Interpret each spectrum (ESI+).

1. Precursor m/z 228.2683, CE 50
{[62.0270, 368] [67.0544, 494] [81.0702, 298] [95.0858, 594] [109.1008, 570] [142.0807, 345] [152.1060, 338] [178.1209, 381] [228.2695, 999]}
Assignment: Best ion formula, uncertain: C15H34N+. The spectrum may be mixed. Elutes at 1129 s.

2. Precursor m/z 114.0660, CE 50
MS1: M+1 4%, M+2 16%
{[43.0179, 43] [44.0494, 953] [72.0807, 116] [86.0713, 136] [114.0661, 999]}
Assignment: Mass differences fit CO to 86.0713. [M+H]+ of C4H7N3O, probably Creatinine, CN1CC(=O)NC1=N. Class: Carboxylic acids and derivatives. Elutes at 1129 s.
Candidates for C4H7N3O [M+H]+, with the chance of each: Creatinine, CN1CC(=O)NC1=N 0.87; not listed 0.13

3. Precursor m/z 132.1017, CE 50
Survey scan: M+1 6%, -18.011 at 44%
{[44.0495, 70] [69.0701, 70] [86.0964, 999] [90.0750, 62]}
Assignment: Mass differences fit CH2O2 to 86.0964. Likely Leucine, CC(C)CC(N)C(=O)O or a close isomer (C6H13NO2, [M+H]+). Class: Carboxylic acids and derivatives. Elutes at 1129 s.
Candidates for C6H13NO2 [M+H]+, with the chance of each: Leucine, CC(C)CC(N)C(=O)O 0.82; not listed 0.18

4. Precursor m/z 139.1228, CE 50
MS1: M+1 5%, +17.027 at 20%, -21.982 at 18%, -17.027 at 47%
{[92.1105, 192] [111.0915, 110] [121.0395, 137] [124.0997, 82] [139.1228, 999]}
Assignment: Mass differences fit C2H4 to 111.0915. The ion is C8H15N2+. This scan alone may not settle the call. Elutes at 1130 s.

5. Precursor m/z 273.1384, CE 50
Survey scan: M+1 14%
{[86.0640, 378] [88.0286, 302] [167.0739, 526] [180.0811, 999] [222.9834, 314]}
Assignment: The ion is C19H17N2+. This scan alone may not settle the call. Elutes at 1131 s.

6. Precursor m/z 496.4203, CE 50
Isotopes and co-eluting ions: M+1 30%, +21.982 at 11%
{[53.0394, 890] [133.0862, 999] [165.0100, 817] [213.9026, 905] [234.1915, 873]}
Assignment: The ion is C26H58NO7+. This scan alone may not settle the call. Some main peaks are unassigned, so the spectrum may be mixed. Elutes at 1131 s.

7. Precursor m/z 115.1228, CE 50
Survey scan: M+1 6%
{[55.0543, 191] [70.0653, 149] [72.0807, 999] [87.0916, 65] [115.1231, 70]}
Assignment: Mass differences fit C2H7N to 70.0653. Ion C6H15N2+, likely [M+H]+ of C6H14N2; structure open. Elutes at 1131 s.
Candidates for C6H14N2 [M+H]+, with the chance of each: 2,4,5-trimethylimidazolidine, CC1NC(C)C(C)N1 0.05; 2-methyl-1,3-diazepane, CC1NCCCCN1 0.04; N'-ethenylbutane-1,4-diamine, C=CNCCCCN 0.04; 2-(aziridin-1-yl)-2-methylpropan-1-amine, CC(C)(CN)N1CC1 0.03; not listed 0.84

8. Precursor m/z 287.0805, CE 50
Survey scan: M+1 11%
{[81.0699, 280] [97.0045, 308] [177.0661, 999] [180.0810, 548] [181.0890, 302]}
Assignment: Best ion formula, uncertain: C9H21O6P2+. This scan alone may not settle the call. Elutes at 1131 s.

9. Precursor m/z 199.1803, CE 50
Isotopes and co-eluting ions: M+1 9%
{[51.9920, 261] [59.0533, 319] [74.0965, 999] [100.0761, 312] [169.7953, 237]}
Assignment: Ion C11H23N2O+, likely [M+H]+ of C11H22N2O; structure open. Class: Organic carbonic acids and derivatives. Elutes at 1131 s.
Candidates for C11H22N2O [M+H]+, with the chance of each: 3-cyclohexyl-1,1-diethylurea, CCN(CC)C(=O)NC1CCCCC1 0.37; not listed 0.63

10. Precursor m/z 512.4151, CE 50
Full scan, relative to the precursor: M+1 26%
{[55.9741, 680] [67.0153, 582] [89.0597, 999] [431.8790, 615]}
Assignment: Best ion formula, uncertain: C26H58NO8+. Some main peaks are unassigned, so the spectrum may be mixed. Elutes at 1132 s.

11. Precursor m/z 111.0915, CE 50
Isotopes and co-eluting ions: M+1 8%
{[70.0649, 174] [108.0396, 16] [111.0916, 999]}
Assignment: The ion is C6H11N2+. This scan alone may not settle the call. Elutes at 1132 s.

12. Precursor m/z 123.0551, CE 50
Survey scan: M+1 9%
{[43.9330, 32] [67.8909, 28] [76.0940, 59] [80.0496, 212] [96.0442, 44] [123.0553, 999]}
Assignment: Mass differences fit HCN to 96.0442, HNCO to 80.0496. [M+H]+ of C6H6N2O; a weak lead is Isonicotinamide, NC(=O)c1ccncc1 or something close to it. Elutes at 1132 s.
Candidates for C6H6N2O [M+H]+, with the chance of each: Nicotinamide, NC(=O)c1cccnc1 0.30; Isonicotinamide, NC(=O)c1ccncc1 0.30; not listed 0.40

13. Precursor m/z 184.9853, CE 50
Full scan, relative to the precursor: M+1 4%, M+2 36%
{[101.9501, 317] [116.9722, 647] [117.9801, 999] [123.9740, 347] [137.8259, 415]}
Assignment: Reads as inorganic or metal-containing ion. Elutes at 1132 s.

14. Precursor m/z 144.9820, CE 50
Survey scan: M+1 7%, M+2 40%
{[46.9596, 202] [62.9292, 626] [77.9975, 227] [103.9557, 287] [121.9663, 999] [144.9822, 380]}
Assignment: Reads as inorganic or metal-containing ion. Elutes at 1132 s.

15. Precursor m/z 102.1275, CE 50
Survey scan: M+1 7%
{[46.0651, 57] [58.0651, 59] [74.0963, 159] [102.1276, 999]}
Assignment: Mass differences fit C2H4 to 74.0963, C4H8 to 46.0651. [M+H]+ of C6H15N, probably Triethylamine, CCN(CC)CC. Class: Organonitrogen compounds. Elutes at 1133 s.
Candidates for C6H15N [M+H]+, with the chance of each: Triethylamine, CCN(CC)CC 0.71; not listed 0.29

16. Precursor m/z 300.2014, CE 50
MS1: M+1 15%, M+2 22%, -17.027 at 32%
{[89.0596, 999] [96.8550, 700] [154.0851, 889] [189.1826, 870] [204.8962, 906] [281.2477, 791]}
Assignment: Best ion formula, uncertain: C12H30NO7+. This ion alone may not settle the call. Some main peaks are unassigned, so the spectrum may be mixed. Elutes at 1133 s.

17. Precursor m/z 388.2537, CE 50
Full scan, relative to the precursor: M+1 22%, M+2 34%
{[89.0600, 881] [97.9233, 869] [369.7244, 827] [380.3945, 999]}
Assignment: Best ion formula, uncertain: C16H38NO9+. Some main peaks are unassigned, so the spectrum may be mixed. Elutes at 1133 s.

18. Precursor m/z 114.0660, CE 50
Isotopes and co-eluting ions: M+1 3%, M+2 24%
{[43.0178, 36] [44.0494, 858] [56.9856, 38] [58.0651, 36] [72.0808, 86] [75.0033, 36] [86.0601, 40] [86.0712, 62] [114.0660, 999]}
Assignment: [M+H]+ of C4H7N3O, probably Creatinine, CN1CC(=O)NC1=N. Class: Carboxylic acids and derivatives. Elutes at 1134 s.
Candidates for C4H7N3O [M+H]+, with the chance of each: Creatinine, CN1CC(=O)NC1=N 0.87; not listed 0.13

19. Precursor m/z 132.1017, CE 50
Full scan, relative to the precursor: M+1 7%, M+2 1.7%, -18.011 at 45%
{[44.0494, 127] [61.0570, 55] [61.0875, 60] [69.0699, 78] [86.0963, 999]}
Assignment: Mass differences fit CH2O2 to 86.0963. Ion C6H14NO2+, likely [M+H]+ of C6H13NO2; structure open. Class: Carboxylic acids and derivatives. Elutes at 1134 s.
Candidates for C6H13NO2 [M+H]+, with the chance of each: Leucine, CC(C)CC(N)C(=O)O 0.34; not listed 0.66

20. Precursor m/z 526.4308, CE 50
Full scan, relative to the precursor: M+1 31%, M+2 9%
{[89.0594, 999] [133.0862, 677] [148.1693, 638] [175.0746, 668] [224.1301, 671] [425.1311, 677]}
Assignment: Best ion formula, uncertain: C27H60NO8+. This scan alone may not settle the call. Elutes at 1134 s.

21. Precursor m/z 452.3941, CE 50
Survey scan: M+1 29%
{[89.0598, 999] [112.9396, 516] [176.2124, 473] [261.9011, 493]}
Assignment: Best ion formula, uncertain: C24H54NO6+. This scan alone may not settle the call. Some main peaks are unassigned, so the spectrum may be mixed. Elutes at 1134 s.

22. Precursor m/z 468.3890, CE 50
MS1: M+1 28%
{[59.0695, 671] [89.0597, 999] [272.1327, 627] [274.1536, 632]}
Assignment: The ion is C24H54NO7+. This scan alone may not settle the call. Some main peaks are unassigned, so the spectrum may be mixed. Elutes at 1135 s.

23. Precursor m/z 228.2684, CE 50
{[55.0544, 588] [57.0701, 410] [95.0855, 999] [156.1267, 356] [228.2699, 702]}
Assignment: The ion is C15H34N+. The spectrum may be mixed. Elutes at 1135 s.

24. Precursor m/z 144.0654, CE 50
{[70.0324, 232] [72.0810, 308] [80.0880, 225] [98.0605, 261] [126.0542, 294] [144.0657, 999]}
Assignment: Mass differences fit H2O to 126.0542, CH2O2 to 98.0605. Ion C6H10NO3+, likely [M+H]+ of C6H9NO3; structure open. The spectrum may be mixed. Elutes at 1135 s.
Candidates for C6H9NO3 [M+H]+, with the chance of each: 5,6-dimethylmorpholine-2,3-dione, CC1NC(=O)C(=O)OC1C 0.15; 2-(4-oxoazetidin-2-yl)propanoic acid, CC(C(=O)O)C1CC(=O)N1 0.04; 2,3,6,7-tetrahydrooxazepine-4-carboxylic acid, O=C(O)C1=CCCONC1 0.03; not listed 0.78

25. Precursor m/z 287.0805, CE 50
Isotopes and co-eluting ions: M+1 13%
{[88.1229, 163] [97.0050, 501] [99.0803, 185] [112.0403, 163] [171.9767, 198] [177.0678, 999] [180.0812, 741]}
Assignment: Tentatively CCC1(COP(C)(=O)OC)COP(C)(=O)OC1 (C9H20O6P2, [M+H]+). This scan alone may not settle the call. Elutes at 1136 s.
Candidates for C9H20O6P2 [M+H]+, with the chance of each: CCC1(COP(C)(=O)OC)COP(C)(=O)OC1 0.50; not listed 0.50

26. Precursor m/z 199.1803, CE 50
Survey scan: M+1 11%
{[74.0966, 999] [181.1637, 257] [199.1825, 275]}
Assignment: Ion C11H23N2O+, likely [M+H]+ of C11H22N2O; structure open. This scan alone may not settle the call. Elutes at 1136 s.
Candidates for C11H22N2O [M+H]+, with the chance of each: 3-cyclohexyl-1,1-diethylurea, CCN(CC)C(=O)NC1CCCCC1 0.34; not listed 0.66

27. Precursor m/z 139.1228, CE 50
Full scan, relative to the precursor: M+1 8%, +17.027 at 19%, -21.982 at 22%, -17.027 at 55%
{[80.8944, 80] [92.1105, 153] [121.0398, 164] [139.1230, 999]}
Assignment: Best ion formula, uncertain: C8H15N2+. Elutes at 1136 s.

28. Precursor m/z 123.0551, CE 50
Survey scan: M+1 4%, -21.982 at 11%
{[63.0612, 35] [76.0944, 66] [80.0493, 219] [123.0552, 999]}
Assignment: Mass differences fit HNCO to 80.0493. Ion C6H7N2O+, likely [M+H]+ of C6H6N2O; structure open. Elutes at 1137 s.
Candidates for C6H6N2O [M+H]+, with the chance of each: Nicotinamide, NC(=O)c1cccnc1 0.43; 4H-pyrrolo[1,2-e][1,2,5]oxadiazine, C1=NOc2cccn2C1 0.10; Isonicotinamide, NC(=O)c1ccncc1 0.09; not listed 0.38

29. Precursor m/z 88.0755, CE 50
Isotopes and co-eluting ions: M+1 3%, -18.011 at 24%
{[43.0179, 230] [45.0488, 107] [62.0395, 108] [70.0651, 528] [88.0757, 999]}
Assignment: Mass differences fit H2O to 70.0651, C2H7N to 43.0179. Ion C4H10NO+, likely [M+H]+ of C4H9NO; structure open. Elutes at 1138 s.
Candidates for C4H9NO [M+H]+, with the chance of each: 2-(1-Aziridinyl)ethanol, OCCN1CC1 0.32; 3-aminobut-3-en-2-ol, C=C(N)C(C)O 0.04; (1-methylaziridin-2-yl)methanol, CN1CC1CO 0.03; not listed 0.61

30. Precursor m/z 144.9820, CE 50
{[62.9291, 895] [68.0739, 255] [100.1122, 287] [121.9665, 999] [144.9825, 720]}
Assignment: Reads as inorganic or metal-containing ion. Elutes at 1138 s.

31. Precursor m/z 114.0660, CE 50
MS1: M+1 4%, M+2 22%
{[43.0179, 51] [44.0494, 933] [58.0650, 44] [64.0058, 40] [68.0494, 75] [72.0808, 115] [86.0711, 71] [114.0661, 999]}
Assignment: [M+H]+ of C4H7N3O, probably Creatinine, CN1CC(=O)NC1=N. Class: Carboxylic acids and derivatives. Elutes at 1139 s.
Candidates for C4H7N3O [M+H]+, with the chance of each: Creatinine, CN1CC(=O)NC1=N 0.87; not listed 0.13

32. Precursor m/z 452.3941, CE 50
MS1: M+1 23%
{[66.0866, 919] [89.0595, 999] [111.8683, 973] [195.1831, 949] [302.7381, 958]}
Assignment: Best ion formula, uncertain: C24H54NO6+. This scan alone may not settle the call. Some main peaks are unassigned, so the spectrum may be mixed. Elutes at 1140 s.

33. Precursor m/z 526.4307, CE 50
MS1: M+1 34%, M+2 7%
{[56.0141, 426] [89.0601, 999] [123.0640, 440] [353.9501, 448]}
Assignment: Best ion formula, uncertain: C27H60NO8+. This scan alone may not settle the call. Elutes at 1140 s.

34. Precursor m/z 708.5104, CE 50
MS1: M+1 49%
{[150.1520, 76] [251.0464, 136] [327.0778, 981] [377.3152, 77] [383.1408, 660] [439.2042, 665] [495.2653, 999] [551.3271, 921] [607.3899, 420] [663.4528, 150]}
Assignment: Mass differences fit C2H7N to 663.4528. Tentative formulas, best first: C44H71NO4P+, score 0.37. Elutes at 1140 s.

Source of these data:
Organism: Homo sapiens (uninfected)
Acquired on: Thermo Orbitrap Exploris 240
Time: 12 h
Material: red blood cells
Dose: 41 µM
Health: uninfected
Sample: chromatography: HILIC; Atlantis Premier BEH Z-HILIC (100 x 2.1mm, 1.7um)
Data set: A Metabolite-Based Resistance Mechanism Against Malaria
